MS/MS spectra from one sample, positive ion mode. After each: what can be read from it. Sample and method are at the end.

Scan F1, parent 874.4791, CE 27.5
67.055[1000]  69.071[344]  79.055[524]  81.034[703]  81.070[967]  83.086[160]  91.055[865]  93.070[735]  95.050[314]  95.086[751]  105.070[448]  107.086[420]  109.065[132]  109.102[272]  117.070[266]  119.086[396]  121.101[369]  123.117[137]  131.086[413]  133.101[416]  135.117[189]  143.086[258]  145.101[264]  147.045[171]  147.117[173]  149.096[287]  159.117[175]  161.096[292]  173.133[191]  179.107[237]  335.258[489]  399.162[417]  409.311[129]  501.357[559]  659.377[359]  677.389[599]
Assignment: Best ion formula, uncertain: C43H72NO17+. Estimated probability 0.83.
Annotated peaks: m/z 67.055 C5H7+; m/z 69.071 C5H9+; m/z 79.055 C6H7+; m/z 81.034 C5H5O+; m/z 81.070 C6H9+; m/z 83.086 C6H11+; m/z 91.055 C7H7+; m/z 93.070 C7H9+; m/z 95.050 C6H7O+; m/z 95.086 C7H11+; m/z 105.070 C8H9+; m/z 107.086 C8H11+; m/z 109.065 C7H9O+; m/z 109.102 C8H13+; m/z 117.070 C9H9+; m/z 119.086 C9H11+; m/z 121.101 C9H13+; m/z 123.117 C9H15+; m/z 131.086 C10H11+; m/z 133.101 C10H13+; m/z 135.117 C10H15+; m/z 143.086 C11H11+; m/z 145.101 C11H13+; m/z 147.045 C9H7O2+; m/z 147.117 C11H15+; m/z 149.096 C10H13O+; m/z 159.117 C12H15+; m/z 161.096 C11H13O+; m/z 173.133 C13H17+; m/z 179.107 C11H15O2+; m/z 335.258 C21H35O3+; m/z 399.162 C29H21NO+•; m/z 409.311 C28H41O2+; m/z 501.357 C31H49O5+; m/z 677.389 C37H57O11+

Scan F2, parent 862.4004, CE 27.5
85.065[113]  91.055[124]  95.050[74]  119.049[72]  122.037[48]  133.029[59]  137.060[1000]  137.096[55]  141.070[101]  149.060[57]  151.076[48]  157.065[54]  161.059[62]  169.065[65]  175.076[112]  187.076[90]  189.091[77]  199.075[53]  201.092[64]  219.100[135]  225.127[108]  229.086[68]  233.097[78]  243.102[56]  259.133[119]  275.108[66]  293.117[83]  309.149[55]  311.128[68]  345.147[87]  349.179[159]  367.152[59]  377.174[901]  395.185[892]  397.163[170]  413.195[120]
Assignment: Best ion formula, uncertain: C47H60NO14+. Estimated probability 0.63.
Annotated peaks: m/z 85.065 C5H9O+; m/z 91.055 C7H7+; m/z 95.050 C6H7O+; m/z 119.049 C8H7O+; m/z 133.029 C8H5O2+; m/z 137.060 C8H9O2+; m/z 137.096 C9H13O+; m/z 141.070 C11H9+; m/z 149.060 C9H9O2+; m/z 151.076 C9H11O2+; m/z 157.065 C11H9O+; m/z 161.059 C10H9O2+; m/z 169.065 C12H9O+; m/z 175.076 C11H11O2+; m/z 187.076 C12H11O2+; m/z 189.091 C12H13O2+; m/z 199.075 C13H11O2+; m/z 201.092 C13H13O2+; m/z 225.127 C16H17O+; m/z 229.086 C14H13O3+; m/z 233.097 C17H13O+; m/z 243.102 C15H15O3+; m/z 259.133 C16H19O3+; m/z 275.108 C19H15O2+; m/z 293.117 C19H17O3+; m/z 309.149 C20H21O3+; m/z 311.128 C19H19O4+; m/z 349.179 C23H25O3+; m/z 377.174 C24H25O4+; m/z 395.185 C24H27O5+; m/z 413.195 C24H29O6+

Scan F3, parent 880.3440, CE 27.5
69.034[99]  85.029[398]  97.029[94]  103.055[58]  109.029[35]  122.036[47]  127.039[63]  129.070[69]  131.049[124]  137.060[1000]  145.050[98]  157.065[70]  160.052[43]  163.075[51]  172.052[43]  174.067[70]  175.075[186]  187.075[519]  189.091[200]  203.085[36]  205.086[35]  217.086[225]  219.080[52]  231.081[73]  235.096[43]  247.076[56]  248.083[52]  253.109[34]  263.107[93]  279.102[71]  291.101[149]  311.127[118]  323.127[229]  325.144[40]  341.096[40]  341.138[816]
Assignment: Tentatively COc1cc(C2OCC(O)(Cc3ccc(OC4OC(CO)C(O)C(O)C4O)c(OC)c3)C2COCC2OC(OC3(CO)OC(CO)C(O)C3O)C(O)C(O)C2O)ccc1O or a related isomer (C38H54O22, [M+NH4]+). Likely class: Lignan glycosides. Estimated probability 0.51.
Annotated peaks: m/z 69.034 C4H5O+; m/z 85.029 C4H5O2+; m/z 97.029 C5H5O2+; m/z 103.055 C8H7+; m/z 127.039 C6H7O3+; m/z 129.070 C10H9+; m/z 131.049 C9H7O+; m/z 137.060 C8H9O2+; m/z 145.050 C6H9O4+; m/z 157.065 C11H9O+; m/z 163.075 C10H11O2+; m/z 175.075 C11H11O2+; m/z 187.075 C12H11O2+; m/z 189.091 C12H13O2+; m/z 217.086 C13H13O3+; m/z 219.080 C16H11O+; m/z 231.081 C17H11O+; m/z 247.076 C17H11O2+; m/z 263.107 C18H15O2+; m/z 279.102 C18H15O3+; m/z 311.127 C19H19O4+; m/z 325.144 C20H21O4+; m/z 341.138 C20H21O5+

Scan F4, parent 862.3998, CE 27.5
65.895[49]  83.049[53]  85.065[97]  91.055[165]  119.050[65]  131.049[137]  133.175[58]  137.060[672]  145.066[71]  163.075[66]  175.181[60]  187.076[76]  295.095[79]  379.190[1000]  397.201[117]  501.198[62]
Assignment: Small ions: 91.055 C7H7+, 85.065 C5H9O+, 83.049 C5H7O+. Commonly read as 91.055 (benzyl or tropylium), though other structures fit.

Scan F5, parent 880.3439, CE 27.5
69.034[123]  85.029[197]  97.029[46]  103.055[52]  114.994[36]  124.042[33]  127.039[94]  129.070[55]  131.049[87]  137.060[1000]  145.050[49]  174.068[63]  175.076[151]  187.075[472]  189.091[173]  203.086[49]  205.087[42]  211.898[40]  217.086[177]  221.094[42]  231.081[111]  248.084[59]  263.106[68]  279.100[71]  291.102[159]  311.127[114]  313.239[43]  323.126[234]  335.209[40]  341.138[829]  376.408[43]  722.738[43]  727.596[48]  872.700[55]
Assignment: Tentatively COc1cc(C2OCC(O)(Cc3ccc(OC4OC(CO)C(O)C(O)C4O)c(OC)c3)C2COCC2OC(OC3(CO)OC(CO)C(O)C3O)C(O)C(O)C2O)ccc1O or a related isomer (C38H54O22, [M+NH4]+). Likely class: Lignan glycosides. Estimated probability 0.51.
Annotated peaks: m/z 69.034 C4H5O+; m/z 85.029 C4H5O2+; m/z 97.029 C5H5O2+; m/z 103.055 C8H7+; m/z 127.039 C6H7O3+; m/z 129.070 C10H9+; m/z 131.049 C9H7O+; m/z 137.060 C8H9O2+; m/z 145.050 C6H9O4+; m/z 175.076 C11H11O2+; m/z 187.075 C12H11O2+; m/z 189.091 C12H13O2+; m/z 203.086 C16H11+; m/z 205.087 C12H13O3+; m/z 217.086 C13H13O3+; m/z 231.081 C17H11O+; m/z 263.106 C18H15O2+; m/z 291.102 C19H15O3+; m/z 313.239 C18H33O4+; m/z 341.138 C20H21O5+

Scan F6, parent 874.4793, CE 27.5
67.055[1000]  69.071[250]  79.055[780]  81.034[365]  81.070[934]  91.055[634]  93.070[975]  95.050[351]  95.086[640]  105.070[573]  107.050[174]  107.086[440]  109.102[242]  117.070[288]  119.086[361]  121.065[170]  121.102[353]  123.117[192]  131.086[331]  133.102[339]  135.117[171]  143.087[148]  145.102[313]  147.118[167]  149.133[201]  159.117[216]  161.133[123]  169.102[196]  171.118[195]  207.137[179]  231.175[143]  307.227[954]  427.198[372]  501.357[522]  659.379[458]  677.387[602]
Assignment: Ion C43H72NO17+, likely [M+NH4]+ of C43H68O17; structure open. Estimated probability 0.81.
Annotated peaks: m/z 67.055 C5H7+; m/z 69.071 C5H9+; m/z 79.055 C6H7+; m/z 81.034 C5H5O+; m/z 81.070 C6H9+; m/z 91.055 C7H7+; m/z 93.070 C7H9+; m/z 95.050 C6H7O+; m/z 95.086 C7H11+; m/z 105.070 C8H9+; m/z 107.050 C7H7O+; m/z 107.086 C8H11+; m/z 109.102 C8H13+; m/z 117.070 C9H9+; m/z 119.086 C9H11+; m/z 121.065 C8H9O+; m/z 121.102 C9H13+; m/z 123.117 C9H15+; m/z 131.086 C10H11+; m/z 133.102 C10H13+; m/z 135.117 C10H15+; m/z 143.087 C11H11+; m/z 145.102 C11H13+; m/z 147.118 C11H15+; m/z 149.133 C11H17+; m/z 159.117 C12H15+; m/z 161.133 C12H17+; m/z 169.102 C13H13+; m/z 171.118 C13H15+; m/z 207.137 C13H19O2+; m/z 231.175 C16H23O+; m/z 307.227 C19H31O3+; m/z 427.198 C21H31O9+; m/z 501.357 C31H49O5+

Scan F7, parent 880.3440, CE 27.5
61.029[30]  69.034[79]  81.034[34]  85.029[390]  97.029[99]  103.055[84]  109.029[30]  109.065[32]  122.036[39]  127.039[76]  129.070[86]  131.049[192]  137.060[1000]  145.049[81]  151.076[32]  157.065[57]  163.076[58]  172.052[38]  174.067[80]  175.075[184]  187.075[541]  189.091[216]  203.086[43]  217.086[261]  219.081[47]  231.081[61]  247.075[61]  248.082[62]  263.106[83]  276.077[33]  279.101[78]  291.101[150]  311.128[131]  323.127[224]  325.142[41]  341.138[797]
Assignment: Tentatively COc1cc(C2OCC(O)(Cc3ccc(OC4OC(CO)C(O)C(O)C4O)c(OC)c3)C2COCC2OC(OC3(CO)OC(CO)C(O)C3O)C(O)C(O)C2O)ccc1O or a related isomer (C38H54O22, [M+NH4]+). Likely class: Lignan glycosides. Estimated probability 0.51.
Annotated peaks: m/z 69.034 C4H5O+; m/z 85.029 C4H5O2+; m/z 97.029 C5H5O2+; m/z 103.055 C8H7+; m/z 127.039 C6H7O3+; m/z 129.070 C10H9+; m/z 131.049 C9H7O+; m/z 137.060 C8H9O2+; m/z 145.049 C6H9O4+; m/z 157.065 C11H9O+; m/z 163.076 C10H11O2+; m/z 175.075 C11H11O2+; m/z 187.075 C12H11O2+; m/z 189.091 C12H13O2+; m/z 203.086 C16H11+; m/z 217.086 C13H13O3+; m/z 219.081 C16H11O+; m/z 231.081 C17H11O+; m/z 247.075 C17H11O2+; m/z 279.101 C18H15O3+; m/z 311.128 C19H19O4+; m/z 323.127 C20H19O4+; m/z 341.138 C20H21O5+

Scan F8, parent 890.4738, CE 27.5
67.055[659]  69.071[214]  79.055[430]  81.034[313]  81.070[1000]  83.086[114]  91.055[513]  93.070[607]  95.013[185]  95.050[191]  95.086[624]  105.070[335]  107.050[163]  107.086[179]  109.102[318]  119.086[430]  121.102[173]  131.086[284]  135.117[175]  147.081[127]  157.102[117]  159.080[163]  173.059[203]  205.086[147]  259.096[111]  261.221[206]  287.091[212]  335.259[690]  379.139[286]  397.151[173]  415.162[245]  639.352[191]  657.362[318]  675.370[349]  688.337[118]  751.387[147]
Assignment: Best ion formula, uncertain: C43H72NO18+. Estimated probability 0.59.
Annotated peaks: m/z 67.055 C5H7+; m/z 69.071 C5H9+; m/z 79.055 C6H7+; m/z 81.034 C5H5O+; m/z 81.070 C6H9+; m/z 83.086 C6H11+; m/z 91.055 C7H7+; m/z 93.070 C7H9+; m/z 95.013 C5H3O2+; m/z 95.050 C6H7O+; m/z 95.086 C7H11+; m/z 105.070 C8H9+; m/z 107.050 C7H7O+; m/z 107.086 C8H11+; m/z 109.102 C8H13+; m/z 119.086 C9H11+; m/z 121.102 C9H13+; m/z 131.086 C10H11+; m/z 135.117 C10H15+; m/z 147.081 C10H11O+; m/z 157.102 C12H13+; m/z 159.080 C11H11O+; m/z 173.059 C11H9O2+; m/z 205.086 C12H13O3+; m/z 259.096 C15H15O4+; m/z 261.221 C18H29O+; m/z 335.259 C21H35O3+; m/z 379.139 C19H23O8+; m/z 397.151 C22H23NO6+•; m/z 415.162 C22H25NO7+•; m/z 688.337 C29H54NO17+

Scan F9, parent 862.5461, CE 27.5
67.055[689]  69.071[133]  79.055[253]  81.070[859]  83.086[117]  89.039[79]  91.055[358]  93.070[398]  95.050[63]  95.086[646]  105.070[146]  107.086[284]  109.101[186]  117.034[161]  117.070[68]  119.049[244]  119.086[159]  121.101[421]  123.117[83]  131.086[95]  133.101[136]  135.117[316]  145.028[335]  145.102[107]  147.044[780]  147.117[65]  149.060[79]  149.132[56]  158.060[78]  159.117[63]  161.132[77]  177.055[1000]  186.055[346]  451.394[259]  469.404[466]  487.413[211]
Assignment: Small ions: 161.132 C12H17+, 159.117 C12H15+, 158.060 C10H8NO+, 149.132 C11H17+, 147.117 C11H15+, 145.102 C11H13+, 135.117 C10H15+, 133.101 C10H13+, 131.086 C10H11+, 123.117 C9H15+, 121.101 C9H13+, 119.086 C9H11+, 117.070 C9H9+, 109.101 C8H13+, 107.086 C8H11+, 105.070 C8H9+, 95.086 C7H11+, 95.050 C6H7O+, 93.070 C7H9+, 91.055 C7H7+, 89.039 C7H5+, 83.086 C6H11+, 81.070 C6H9+, 79.055 C6H7+. Commonly read as 91.055 (benzyl or tropylium), though other structures fit.

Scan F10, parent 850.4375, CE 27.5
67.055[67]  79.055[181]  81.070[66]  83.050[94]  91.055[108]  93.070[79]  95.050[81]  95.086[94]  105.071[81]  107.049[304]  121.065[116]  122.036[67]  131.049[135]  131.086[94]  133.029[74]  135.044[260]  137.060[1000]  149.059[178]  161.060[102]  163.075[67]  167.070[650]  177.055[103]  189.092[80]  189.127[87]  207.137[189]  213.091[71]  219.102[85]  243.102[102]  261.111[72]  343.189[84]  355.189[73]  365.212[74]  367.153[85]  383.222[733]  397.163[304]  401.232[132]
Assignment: Small ions: 131.086 C10H11+, 121.065 C8H9O+, 107.049 C7H7O+, 105.071 C8H9+, 95.086 C7H11+, 93.070 C7H9+, 91.055 C7H7+, 81.070 C6H9+, 79.055 C6H7+, 67.055 C5H7+.

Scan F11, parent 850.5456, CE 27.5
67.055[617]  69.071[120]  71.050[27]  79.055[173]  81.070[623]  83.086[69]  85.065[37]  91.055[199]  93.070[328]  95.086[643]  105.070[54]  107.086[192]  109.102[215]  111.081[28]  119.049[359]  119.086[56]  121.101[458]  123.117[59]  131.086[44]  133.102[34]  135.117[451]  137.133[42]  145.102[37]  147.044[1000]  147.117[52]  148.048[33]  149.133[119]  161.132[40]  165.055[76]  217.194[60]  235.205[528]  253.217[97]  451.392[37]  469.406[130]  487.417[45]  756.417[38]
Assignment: Small ions: 149.133 C11H17+, 147.117 C11H15+, 135.117 C10H15+, 123.117 C9H15+, 121.101 C9H13+, 119.086 C9H11+, 109.102 C8H13+, 107.086 C8H11+, 105.070 C8H9+, 95.086 C7H11+, 93.070 C7H9+, 91.055 C7H7+, 83.086 C6H11+, 81.070 C6H9+, 79.055 C6H7+. Commonly read as 91.055 (benzyl or tropylium), though other structures fit.

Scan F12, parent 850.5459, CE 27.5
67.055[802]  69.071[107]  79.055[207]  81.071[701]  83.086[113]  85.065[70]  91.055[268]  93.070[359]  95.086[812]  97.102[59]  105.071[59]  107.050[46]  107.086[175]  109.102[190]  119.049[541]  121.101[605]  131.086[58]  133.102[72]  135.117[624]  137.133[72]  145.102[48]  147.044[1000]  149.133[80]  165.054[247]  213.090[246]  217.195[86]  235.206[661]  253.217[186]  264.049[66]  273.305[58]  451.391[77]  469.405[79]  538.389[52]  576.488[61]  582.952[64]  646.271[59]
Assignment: Small ions: 149.133 C11H17+, 137.133 C10H17+, 135.117 C10H15+, 133.102 C10H13+, 131.086 C10H11+, 121.101 C9H13+, 109.102 C8H13+, 107.086 C8H11+, 97.102 C7H13+, 95.086 C7H11+, 93.070 C7H9+, 91.055 C7H7+, 85.065 C5H9O+, 81.071 C6H9+, 79.055 C6H7+. Commonly read as 91.055 (benzyl or tropylium), though other structures fit.

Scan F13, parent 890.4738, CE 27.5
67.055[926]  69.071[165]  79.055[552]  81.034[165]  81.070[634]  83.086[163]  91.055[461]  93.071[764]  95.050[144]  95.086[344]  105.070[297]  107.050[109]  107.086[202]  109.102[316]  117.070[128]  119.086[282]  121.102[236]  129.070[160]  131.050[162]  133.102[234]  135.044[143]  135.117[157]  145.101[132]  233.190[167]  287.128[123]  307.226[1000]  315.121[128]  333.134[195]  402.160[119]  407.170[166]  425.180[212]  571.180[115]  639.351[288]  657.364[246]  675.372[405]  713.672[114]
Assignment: Ion C43H72NO18+, likely [M+NH4]+ of C43H68O18; structure open. Estimated probability 0.76.
Annotated peaks: m/z 67.055 C5H7+; m/z 69.071 C5H9+; m/z 79.055 C6H7+; m/z 81.034 C5H5O+; m/z 81.070 C6H9+; m/z 83.086 C6H11+; m/z 91.055 C7H7+; m/z 93.071 C7H9+; m/z 95.050 C6H7O+; m/z 95.086 C7H11+; m/z 105.070 C8H9+; m/z 107.050 C7H7O+; m/z 107.086 C8H11+; m/z 109.102 C8H13+; m/z 117.070 C9H9+; m/z 119.086 C9H11+; m/z 121.102 C9H13+; m/z 129.070 C10H9+; m/z 131.050 C9H7O+; m/z 133.102 C10H13+; m/z 135.044 C8H7O2+; m/z 135.117 C10H15+; m/z 145.101 C11H13+; m/z 233.190 C16H25O+; m/z 287.128 C17H19O4+; m/z 307.226 C19H31O3+; m/z 333.134 C18H21O6+; m/z 402.160 C14H28NO12+; m/z 407.170 C21H27O8+; m/z 425.180 C21H29O9+

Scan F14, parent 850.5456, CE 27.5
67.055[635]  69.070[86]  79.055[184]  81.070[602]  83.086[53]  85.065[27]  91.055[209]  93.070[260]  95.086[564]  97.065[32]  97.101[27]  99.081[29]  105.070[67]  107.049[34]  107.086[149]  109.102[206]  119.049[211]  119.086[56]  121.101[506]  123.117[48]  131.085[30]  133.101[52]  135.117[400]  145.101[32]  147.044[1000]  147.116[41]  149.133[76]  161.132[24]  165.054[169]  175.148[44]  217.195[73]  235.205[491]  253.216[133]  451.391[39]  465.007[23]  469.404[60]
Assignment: Small ions: 149.133 C11H17+, 135.117 C10H15+, 133.101 C10H13+, 121.101 C9H13+, 119.086 C9H11+, 109.102 C8H13+, 107.086 C8H11+, 105.070 C8H9+, 95.086 C7H11+, 93.070 C7H9+, 91.055 C7H7+, 83.086 C6H11+, 81.070 C6H9+, 79.055 C6H7+, 69.070 C5H9+. Commonly read as 91.055 (benzyl or tropylium), though other structures fit.

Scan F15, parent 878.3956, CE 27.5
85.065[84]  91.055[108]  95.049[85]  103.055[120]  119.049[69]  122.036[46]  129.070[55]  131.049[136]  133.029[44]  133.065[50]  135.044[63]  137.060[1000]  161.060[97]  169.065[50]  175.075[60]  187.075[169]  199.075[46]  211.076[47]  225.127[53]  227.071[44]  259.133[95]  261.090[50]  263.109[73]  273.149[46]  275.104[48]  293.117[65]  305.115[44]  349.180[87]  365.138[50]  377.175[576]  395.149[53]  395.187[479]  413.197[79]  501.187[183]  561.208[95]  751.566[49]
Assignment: Small ions: 129.070 C10H9+, 103.055 C8H7+, 95.049 C6H7O+, 91.055 C7H7+, 85.065 C5H9O+.

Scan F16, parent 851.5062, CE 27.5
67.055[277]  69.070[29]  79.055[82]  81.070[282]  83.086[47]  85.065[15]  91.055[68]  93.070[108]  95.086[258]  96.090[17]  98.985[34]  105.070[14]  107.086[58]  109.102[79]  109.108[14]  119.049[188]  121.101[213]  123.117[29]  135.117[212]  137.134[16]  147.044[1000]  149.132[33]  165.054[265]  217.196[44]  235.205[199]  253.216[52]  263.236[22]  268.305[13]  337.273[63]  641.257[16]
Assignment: Small ions: 135.117 C10H15+, 121.101 C9H13+, 109.102 C8H13+, 107.086 C8H11+, 95.086 C7H11+, 93.070 C7H9+, 91.055 C7H7+, 81.070 C6H9+, 79.055 C6H7+.

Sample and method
Organism listed for the study: Ginkgo biloba
Instrument: Q Exactive
Project: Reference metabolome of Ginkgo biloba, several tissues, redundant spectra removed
